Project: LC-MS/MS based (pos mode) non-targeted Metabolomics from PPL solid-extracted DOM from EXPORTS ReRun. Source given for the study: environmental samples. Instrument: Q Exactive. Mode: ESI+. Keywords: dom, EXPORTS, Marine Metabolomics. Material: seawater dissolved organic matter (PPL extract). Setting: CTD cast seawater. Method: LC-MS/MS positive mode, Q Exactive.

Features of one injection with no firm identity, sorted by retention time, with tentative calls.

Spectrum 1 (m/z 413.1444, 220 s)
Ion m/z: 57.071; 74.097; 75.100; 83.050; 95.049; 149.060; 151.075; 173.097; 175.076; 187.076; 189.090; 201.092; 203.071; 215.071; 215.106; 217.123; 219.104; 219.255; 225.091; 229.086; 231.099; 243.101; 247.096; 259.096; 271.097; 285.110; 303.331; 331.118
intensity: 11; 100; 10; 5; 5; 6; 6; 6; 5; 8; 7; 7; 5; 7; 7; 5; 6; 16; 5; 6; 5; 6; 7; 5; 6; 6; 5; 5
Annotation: Ion formula probably C19H25O10+. Much of the strong signal is not assigned to this ion.

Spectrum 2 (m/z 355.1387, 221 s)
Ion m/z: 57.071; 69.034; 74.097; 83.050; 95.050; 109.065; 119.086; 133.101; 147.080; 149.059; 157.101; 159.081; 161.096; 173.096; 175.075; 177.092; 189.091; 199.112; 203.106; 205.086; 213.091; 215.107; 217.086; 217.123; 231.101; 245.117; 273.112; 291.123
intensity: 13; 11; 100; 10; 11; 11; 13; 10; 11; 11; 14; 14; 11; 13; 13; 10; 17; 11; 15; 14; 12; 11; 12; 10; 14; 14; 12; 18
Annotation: Ion C17H23O8+, likely [M+H]+ of C17H22O8; structure open. Confidence 0.94.
Fragment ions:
- 57.071 C4H9+
- 69.034 C4H5O+
- 83.050 C5H7O+
- 95.050 C6H7O+
- 109.065 C7H9O+
- 119.086 C9H11+
- 133.101 C10H13+
- 147.080 C10H11O+
- 149.059 C9H9O2+
- 157.101 C12H13+
- 159.081 C11H11O+
- 161.096 C11H13O+
- 173.096 C12H13O+
- 175.075 C11H11O2+
- 177.092 C11H13O2+
- 189.091 C12H13O2+
- 199.112 C14H15O+
- 205.086 C12H13O3+
- 213.091 C14H13O2+
- 215.107 C14H15O2+
- 217.086 C13H13O3+
- 217.123 C14H17O2+
- 245.117 C15H17O3+
- 291.123 C16H19O5+ (CH2O2 + H2O lost)

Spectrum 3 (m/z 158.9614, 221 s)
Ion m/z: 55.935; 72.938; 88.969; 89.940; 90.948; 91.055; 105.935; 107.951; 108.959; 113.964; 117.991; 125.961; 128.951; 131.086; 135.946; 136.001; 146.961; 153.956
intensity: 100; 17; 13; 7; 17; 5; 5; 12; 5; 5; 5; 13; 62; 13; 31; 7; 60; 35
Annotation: Likely inorganic or metal-containing ion. Confidence 0.80.

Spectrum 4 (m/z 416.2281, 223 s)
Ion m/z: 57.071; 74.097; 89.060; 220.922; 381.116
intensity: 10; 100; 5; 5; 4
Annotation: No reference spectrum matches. No confident formula. By mass alone: 89.060 C4H9O2+, 74.097 C4H12N+.

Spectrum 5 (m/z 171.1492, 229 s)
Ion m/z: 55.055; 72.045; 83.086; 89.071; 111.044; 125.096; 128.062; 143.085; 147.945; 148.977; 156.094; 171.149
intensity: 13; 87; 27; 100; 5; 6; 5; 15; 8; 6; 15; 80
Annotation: Ion C9H19N2O+, likely [M+H]+ of C9H18N2O; structure open. Confidence 0.90.
Fragment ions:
- 55.055 C4H7+
- 72.045 C3H6NO+ (C6H13N lost)
- 83.086 C6H11+ (C3H8N2O lost)
- 89.071 C3H9N2O+ (C6H10 lost)
- 125.096 C8H13O+ (CH6N2 lost)
- 171.149 C9H19N2O+ precursor
Candidates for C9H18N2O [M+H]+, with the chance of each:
- 0.48 3-Cyclohexyl-1,1-dimethylurea, CN(C)C(=O)NC1CCCCC1
- 0.52 not listed

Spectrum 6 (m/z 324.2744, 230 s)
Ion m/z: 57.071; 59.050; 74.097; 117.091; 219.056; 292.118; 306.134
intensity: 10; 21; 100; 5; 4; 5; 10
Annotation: Ion formula probably C16H38NO5+. Confidence 0.57.
Fragment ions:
- 57.071 C4H9+
- 59.050 C3H7O+
- 117.091 C6H13O2+

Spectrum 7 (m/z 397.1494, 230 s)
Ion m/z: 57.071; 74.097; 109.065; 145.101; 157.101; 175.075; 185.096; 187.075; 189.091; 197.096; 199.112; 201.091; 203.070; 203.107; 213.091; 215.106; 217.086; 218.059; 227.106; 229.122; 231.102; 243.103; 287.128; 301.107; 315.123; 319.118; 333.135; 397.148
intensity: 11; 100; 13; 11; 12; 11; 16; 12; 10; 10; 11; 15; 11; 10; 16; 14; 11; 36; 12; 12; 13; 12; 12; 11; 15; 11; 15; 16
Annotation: Ion C19H25O9+, likely [M+H]+ of C19H24O9; structure open. Confidence 0.85.
Fragment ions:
- 57.071 C4H9+
- 109.065 C7H9O+
- 145.101 C11H13+
- 157.101 C12H13+
- 175.075 C11H11O2+
- 185.096 C13H13O+
- 187.075 C12H11O2+
- 189.091 C12H13O2+
- 197.096 C14H13O+
- 199.112 C14H15O+
- 201.091 C13H13O2+
- 203.070 C12H11O3+
- 203.107 C13H15O2+
- 213.091 C14H13O2+
- 217.086 C13H13O3+
- 218.059 C12H10O4+•
- 229.122 C15H17O2+
- 231.102 C14H15O3+
- 243.103 C15H15O3+
- 287.128 C17H19O4+
- 301.107 C17H17O5+ (C2H8O4 lost)
- 315.123 C18H19O5+ (CH6O4 lost)
- 333.135 C18H21O6+ (CH2O2 + H2O lost)
- 397.148 C19H25O9+ precursor

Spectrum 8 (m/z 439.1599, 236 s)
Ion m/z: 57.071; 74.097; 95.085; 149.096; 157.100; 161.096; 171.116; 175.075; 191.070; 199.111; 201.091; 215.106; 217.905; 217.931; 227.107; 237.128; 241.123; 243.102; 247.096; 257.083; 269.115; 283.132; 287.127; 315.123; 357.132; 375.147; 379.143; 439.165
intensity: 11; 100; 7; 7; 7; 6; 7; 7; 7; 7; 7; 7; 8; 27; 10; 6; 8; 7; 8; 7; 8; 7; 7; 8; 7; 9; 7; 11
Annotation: Ion formula probably C21H27O10+. Much of the strong signal is not assigned to this ion.

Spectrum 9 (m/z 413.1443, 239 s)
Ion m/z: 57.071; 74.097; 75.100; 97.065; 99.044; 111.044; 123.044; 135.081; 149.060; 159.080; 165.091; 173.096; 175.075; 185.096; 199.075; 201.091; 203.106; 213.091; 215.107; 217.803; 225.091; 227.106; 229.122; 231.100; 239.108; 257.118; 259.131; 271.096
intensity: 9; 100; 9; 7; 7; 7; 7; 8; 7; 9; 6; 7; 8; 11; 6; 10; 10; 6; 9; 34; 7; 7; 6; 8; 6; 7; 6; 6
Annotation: Ion formula probably C19H25O10+. Much of the strong signal is not assigned to this ion.

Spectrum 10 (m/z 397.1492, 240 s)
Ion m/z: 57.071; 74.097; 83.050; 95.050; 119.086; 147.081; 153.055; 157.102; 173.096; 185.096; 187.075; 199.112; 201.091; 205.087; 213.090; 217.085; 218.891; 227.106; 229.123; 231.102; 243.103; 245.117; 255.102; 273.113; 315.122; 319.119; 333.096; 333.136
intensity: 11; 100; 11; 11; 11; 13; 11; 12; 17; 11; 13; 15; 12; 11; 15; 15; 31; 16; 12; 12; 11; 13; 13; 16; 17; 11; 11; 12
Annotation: Ion C19H25O9+, likely [M+H]+ of C19H24O9; structure open. Confidence 0.87.
Fragment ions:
- 57.071 C4H9+
- 83.050 C5H7O+
- 95.050 C6H7O+
- 119.086 C9H11+
- 147.081 C10H11O+
- 153.055 C8H9O3+
- 157.102 C12H13+
- 173.096 C12H13O+
- 185.096 C13H13O+
- 187.075 C12H11O2+
- 199.112 C14H15O+
- 201.091 C13H13O2+
- 205.087 C12H13O3+
- 229.123 C15H17O2+
- 231.102 C14H15O3+
- 243.103 C15H15O3+
- 245.117 C15H17O3+
- 255.102 C16H15O3+
- 273.113 C16H17O4+
- 319.119 C17H19O6+ (C2H6O3 lost)

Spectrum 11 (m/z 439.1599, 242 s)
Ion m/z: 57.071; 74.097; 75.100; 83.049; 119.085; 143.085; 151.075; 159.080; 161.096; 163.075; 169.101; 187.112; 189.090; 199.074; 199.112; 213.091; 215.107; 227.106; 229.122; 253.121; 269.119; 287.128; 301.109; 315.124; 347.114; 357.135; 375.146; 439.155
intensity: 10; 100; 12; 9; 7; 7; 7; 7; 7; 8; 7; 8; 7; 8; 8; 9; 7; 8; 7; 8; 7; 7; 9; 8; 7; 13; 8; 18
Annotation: Ion formula probably C21H27O10+. A better scan would help confirm this. Much of the strong signal is not assigned to this ion.

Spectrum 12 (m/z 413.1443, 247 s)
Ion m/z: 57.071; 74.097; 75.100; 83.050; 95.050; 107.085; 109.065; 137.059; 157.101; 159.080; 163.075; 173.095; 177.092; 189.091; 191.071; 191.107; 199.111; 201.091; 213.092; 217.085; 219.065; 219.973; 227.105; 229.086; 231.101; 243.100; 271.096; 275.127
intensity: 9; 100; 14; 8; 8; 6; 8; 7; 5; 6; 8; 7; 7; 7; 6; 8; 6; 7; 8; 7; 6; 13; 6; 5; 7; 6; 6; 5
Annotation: Ion formula probably C19H25O10+. Much of the strong signal is not assigned to this ion.

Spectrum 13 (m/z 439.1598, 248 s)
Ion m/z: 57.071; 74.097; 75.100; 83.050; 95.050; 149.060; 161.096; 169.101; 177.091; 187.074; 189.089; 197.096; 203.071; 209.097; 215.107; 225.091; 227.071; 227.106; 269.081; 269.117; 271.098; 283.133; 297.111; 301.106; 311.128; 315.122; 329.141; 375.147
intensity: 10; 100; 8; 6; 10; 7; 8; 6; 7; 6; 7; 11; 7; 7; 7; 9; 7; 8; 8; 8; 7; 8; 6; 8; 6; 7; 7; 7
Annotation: Ion formula probably C21H27O10+. Much of the strong signal is not assigned to this ion.

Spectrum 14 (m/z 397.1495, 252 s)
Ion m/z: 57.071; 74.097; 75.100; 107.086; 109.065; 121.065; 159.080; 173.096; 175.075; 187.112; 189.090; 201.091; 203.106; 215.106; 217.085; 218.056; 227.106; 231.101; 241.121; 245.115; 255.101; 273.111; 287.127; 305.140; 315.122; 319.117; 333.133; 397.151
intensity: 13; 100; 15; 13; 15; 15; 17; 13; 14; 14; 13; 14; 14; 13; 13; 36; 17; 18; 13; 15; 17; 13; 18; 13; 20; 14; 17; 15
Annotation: Ion formula C19H25O9+; adduct and structure open. A better scan would help confirm this.

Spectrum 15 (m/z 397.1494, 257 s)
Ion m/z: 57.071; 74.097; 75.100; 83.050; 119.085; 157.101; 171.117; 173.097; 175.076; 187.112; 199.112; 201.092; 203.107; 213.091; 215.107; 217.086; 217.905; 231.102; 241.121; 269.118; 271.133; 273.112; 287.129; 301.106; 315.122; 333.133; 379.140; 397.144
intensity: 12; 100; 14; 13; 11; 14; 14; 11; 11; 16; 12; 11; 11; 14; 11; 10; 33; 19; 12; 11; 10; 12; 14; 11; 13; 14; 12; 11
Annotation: Ion C19H25O9+, likely [M+H]+ of C19H24O9; structure open. Confidence 0.93.
Fragment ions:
- 57.071 C4H9+
- 83.050 C5H7O+
- 119.085 C9H11+
- 157.101 C12H13+
- 171.117 C13H15+
- 173.097 C12H13O+
- 175.076 C11H11O2+
- 187.112 C13H15O+
- 199.112 C14H15O+
- 201.092 C13H13O2+
- 203.107 C13H15O2+
- 213.091 C14H13O2+
- 215.107 C14H15O2+
- 217.086 C13H13O3+
- 231.102 C14H15O3+
- 269.118 C17H17O3+
- 273.112 C16H17O4+
- 287.129 C17H19O4+
- 379.140 C19H23O8+ (H2O lost)

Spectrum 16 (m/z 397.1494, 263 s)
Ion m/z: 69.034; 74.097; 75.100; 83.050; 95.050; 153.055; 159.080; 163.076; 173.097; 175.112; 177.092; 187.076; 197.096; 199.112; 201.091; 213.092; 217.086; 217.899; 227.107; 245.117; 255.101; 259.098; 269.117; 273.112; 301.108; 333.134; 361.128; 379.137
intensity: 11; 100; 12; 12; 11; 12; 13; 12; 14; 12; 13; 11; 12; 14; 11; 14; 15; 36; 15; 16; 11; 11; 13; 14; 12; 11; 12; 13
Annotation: Ion C19H25O9+, likely [M+H]+ of C19H24O9; structure open. Confidence 0.96.
Fragment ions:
- 69.034 C4H5O+
- 83.050 C5H7O+
- 95.050 C6H7O+
- 153.055 C8H9O3+
- 159.080 C11H11O+
- 163.076 C10H11O2+
- 173.097 C12H13O+
- 175.112 C12H15O+
- 177.092 C11H13O2+
- 187.076 C12H11O2+
- 197.096 C14H13O+
- 199.112 C14H15O+
- 201.091 C13H13O2+
- 213.092 C14H13O2+
- 217.086 C13H13O3+
- 227.107 C15H15O2+
- 255.101 C16H15O3+
- 301.108 C17H17O5+ (C2H8O4 lost)
- 333.134 C18H21O6+ (CH2O2 + H2O lost)

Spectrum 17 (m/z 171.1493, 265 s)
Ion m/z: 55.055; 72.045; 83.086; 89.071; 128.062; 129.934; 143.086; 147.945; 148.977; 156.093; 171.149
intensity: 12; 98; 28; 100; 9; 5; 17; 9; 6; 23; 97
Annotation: Tentatively 3-Cyclohexyl-1,1-dimethylurea, CN(C)C(=O)NC1CCCCC1 (C9H18N2O, [M+H]+). Confidence 0.54.
Fragment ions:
- 55.055 C4H7+
- 72.045 C3H6NO+ (C6H13N lost)
- 83.086 C6H11+ (C3H8N2O lost)
- 89.071 C3H9N2O+ (C6H10 lost)
- 171.149 C9H19N2O+ precursor
Candidates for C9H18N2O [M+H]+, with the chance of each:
- 0.54 3-Cyclohexyl-1,1-dimethylurea, CN(C)C(=O)NC1CCCCC1
- 0.46 not listed

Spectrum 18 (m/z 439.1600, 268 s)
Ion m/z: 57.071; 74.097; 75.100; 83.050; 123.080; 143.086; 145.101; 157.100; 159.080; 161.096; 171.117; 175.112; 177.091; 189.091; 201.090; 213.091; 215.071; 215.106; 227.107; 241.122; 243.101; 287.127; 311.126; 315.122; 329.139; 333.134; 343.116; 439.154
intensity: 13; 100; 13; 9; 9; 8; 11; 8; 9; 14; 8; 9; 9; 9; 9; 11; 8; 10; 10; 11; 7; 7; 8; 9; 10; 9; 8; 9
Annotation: Ion formula probably C21H27O10+. Much of the strong signal is not assigned to this ion.

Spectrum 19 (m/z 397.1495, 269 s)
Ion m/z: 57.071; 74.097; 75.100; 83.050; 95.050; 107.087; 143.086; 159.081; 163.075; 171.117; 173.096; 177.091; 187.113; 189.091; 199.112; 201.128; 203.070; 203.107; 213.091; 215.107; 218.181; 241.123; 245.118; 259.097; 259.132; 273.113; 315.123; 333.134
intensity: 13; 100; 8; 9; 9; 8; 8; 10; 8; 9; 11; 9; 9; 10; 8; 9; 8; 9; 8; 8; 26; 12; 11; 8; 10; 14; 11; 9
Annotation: Ion C19H25O9+, likely [M+H]+ of C19H24O9; structure open. Much of the strong signal is not assigned to this ion.
